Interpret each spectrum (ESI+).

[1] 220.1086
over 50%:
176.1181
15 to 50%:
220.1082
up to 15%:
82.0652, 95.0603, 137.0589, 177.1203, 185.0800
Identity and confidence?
Mass differences fit CO2 to 176.1181. Low-mass fragments fit 95.0603 C5H7N2+, 82.0652 C5H8N+. Candidate ion formulas, none certain: C11H14N3O2+ 0.12. tR 32 s.

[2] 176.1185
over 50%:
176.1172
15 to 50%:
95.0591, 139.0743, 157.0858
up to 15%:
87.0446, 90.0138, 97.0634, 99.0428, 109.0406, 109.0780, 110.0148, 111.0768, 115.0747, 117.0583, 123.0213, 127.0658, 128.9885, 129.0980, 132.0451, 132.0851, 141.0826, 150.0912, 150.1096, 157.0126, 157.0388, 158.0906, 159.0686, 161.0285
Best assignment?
No confident match or formula. tR 33 s.

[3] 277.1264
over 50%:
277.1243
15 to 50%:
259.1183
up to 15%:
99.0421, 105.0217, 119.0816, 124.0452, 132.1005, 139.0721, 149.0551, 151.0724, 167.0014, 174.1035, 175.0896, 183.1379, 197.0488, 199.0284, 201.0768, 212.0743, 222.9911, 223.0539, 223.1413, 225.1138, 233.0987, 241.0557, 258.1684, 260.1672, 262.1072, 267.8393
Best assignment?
Low-mass fragments fit 119.0816 C4H11N2O2+. tR 40 s.

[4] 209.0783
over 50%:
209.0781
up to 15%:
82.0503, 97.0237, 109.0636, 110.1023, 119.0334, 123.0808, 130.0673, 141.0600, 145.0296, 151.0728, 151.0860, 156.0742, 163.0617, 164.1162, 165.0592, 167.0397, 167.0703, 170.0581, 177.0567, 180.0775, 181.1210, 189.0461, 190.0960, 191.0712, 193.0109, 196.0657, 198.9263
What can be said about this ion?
The ion is C9H14NaO4+. Another ion of the same compound would help confirm this. tR 46 s.

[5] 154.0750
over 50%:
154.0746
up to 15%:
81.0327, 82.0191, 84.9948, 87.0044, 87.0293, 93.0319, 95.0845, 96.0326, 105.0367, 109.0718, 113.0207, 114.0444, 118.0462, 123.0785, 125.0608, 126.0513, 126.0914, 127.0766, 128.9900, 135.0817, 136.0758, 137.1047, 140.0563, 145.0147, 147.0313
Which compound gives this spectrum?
Unknown. tR 50 s.

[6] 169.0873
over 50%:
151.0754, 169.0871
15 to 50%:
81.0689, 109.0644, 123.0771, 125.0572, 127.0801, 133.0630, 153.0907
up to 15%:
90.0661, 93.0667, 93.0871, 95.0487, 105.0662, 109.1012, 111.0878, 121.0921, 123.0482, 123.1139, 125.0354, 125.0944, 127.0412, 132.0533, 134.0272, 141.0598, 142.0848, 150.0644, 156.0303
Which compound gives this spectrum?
Low-mass fragments fit 151.0754 C9H11O2+, 109.1012 C8H13+, 109.0644 C7H9O+, 95.0487 C6H7O+. tR 64 s.

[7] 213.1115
over 50%:
169.0843, 195.1005 [C11H15O3+]
15 to 50%:
151.0747 [C9H11O2+], 153.0917 [C9H13O2+], 177.0884, 213.1108 [precursor]
up to 15%:
82.0649, 108.0894, 109.0617, 109.1018 [C8H13+], 111.0396, 129.0368, 131.0867, 132.0847, 135.0845, 136.0790, 149.1017, 152.0813, 164.0239, 167.0640, 170.0887, 183.0727, 193.2027, 195.1314, 196.0149, 196.1040, 196.1274, 197.0984
Best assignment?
The ion is C11H17O4+. This scan alone may not settle the call. tR 74 s.
Structure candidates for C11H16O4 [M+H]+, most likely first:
Germicidin O, Cc1c(C(C)C(C)O)oc(=O)c(C)c1O 0.13
Felinone A, CC1CC2=C(CO1)C(=O)C(C)(O)C(O)C2 0.07
COc1cc(C(C)C(C)O)oc(=O)c1C 0.07
3,7,10-trioxadispiro[4.0.46.45]tetradecan-4-one, O=C1OCCC12CCCCC21OCCO1 0.04
none of these 0.69

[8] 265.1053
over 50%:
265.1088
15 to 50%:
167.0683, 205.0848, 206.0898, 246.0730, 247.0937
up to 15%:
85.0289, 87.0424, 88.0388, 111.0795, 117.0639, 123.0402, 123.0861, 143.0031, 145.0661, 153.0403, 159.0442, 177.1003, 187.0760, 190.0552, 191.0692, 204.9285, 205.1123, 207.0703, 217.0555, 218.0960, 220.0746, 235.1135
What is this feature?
Mass differences fit H2O to 247.0937, C2H4O2 to 205.0848. Low-mass fragments fit 88.0388 C3H6NO2+. tR 90 s.

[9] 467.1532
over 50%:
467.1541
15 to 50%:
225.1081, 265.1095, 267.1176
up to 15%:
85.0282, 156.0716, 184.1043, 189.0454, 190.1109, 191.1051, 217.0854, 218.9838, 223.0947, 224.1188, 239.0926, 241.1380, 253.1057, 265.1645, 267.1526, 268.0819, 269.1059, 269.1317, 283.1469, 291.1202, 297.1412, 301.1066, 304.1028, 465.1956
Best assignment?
Mass differences fit C6H8O6 to 291.1202. Low-mass fragments fit 85.0282 C4H5O2+. tR 91 s.

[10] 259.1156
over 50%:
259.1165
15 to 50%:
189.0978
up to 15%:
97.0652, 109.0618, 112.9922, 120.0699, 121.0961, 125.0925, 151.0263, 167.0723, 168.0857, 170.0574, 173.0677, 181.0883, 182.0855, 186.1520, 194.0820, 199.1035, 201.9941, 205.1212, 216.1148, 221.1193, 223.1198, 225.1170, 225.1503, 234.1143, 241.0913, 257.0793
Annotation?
Unknown. tR 97 s.

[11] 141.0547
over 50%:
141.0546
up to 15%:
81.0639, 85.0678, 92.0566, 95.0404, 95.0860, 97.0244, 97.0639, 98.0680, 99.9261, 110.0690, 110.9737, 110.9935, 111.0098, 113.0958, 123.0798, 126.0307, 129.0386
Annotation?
Ion C7H9O3+, likely [M+H]+ of C7H8O3; structure open. tR 100 s.

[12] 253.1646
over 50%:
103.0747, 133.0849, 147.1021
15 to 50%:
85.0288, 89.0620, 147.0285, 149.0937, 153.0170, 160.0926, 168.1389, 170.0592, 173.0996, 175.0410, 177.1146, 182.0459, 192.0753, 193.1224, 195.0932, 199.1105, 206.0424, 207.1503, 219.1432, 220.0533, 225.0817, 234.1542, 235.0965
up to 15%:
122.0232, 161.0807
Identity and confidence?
Ion C11H25O6+, likely [M+H]+ of C11H24O6; structure open. tR 118 s.

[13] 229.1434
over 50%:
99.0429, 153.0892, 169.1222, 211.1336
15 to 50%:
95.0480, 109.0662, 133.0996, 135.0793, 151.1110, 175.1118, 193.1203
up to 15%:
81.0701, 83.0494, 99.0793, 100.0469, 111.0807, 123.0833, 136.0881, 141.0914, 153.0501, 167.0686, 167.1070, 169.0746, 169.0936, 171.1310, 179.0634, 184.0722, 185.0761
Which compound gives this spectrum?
The ion is C12H21O4+. This scan alone may not settle the call. tR 119 s.

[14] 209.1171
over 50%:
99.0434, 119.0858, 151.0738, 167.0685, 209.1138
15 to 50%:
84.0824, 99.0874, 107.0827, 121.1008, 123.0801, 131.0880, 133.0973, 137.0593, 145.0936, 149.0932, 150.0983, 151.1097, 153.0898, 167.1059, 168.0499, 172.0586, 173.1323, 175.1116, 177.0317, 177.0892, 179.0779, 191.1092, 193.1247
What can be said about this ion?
Mass differences fit C2H2O to 167.1059. Low-mass fragments fit 123.0801 C8H11O+, 121.1008 C9H13+, 119.0858 C9H11+, 99.0434 C5H7O2+. tR 138 s.

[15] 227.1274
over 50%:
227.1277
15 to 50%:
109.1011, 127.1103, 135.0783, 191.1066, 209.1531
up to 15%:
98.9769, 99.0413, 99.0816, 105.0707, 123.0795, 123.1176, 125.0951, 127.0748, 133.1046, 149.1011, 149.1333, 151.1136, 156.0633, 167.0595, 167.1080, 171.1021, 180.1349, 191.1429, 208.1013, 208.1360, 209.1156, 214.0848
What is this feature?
Ion formula probably C12H19O4+. Another ion of the same compound would help confirm this. tR 170 s.

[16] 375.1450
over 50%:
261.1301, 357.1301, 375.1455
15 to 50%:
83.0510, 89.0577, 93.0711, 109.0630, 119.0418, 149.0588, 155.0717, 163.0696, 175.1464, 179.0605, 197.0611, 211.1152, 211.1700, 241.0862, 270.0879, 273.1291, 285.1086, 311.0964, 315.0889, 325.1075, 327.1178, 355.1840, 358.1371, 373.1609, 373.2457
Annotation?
Ion formula probably C20H23O7+. This scan alone may not settle the call. tR 182 s.

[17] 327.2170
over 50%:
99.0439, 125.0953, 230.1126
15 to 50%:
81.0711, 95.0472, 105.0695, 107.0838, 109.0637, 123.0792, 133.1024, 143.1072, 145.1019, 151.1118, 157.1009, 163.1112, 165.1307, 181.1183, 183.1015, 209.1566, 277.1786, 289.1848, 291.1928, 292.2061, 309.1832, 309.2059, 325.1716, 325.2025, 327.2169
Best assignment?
Ion formula probably C18H31O5+. tR 192 s.

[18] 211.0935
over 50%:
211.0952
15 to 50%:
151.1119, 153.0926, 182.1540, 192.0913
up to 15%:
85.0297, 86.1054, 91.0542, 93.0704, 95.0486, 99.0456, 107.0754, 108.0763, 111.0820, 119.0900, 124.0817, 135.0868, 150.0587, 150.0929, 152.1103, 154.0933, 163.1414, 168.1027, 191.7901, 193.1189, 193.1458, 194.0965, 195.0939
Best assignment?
Ion formula probably C9H16NaO4+. May be an in-source fragment. tR 194 s.

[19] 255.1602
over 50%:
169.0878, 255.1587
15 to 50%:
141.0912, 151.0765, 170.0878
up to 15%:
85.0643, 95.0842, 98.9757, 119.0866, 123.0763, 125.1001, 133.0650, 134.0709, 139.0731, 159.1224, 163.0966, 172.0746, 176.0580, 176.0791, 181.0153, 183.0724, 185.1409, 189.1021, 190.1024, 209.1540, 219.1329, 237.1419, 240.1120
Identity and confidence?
Mass differences fit CH2O2 to 209.1540. Low-mass fragments fit 163.0966 C7H15O4+, 141.0912 C8H13O2+, 134.0709 C7H8N3+, 85.0643 C5H9O+. tR 197 s.
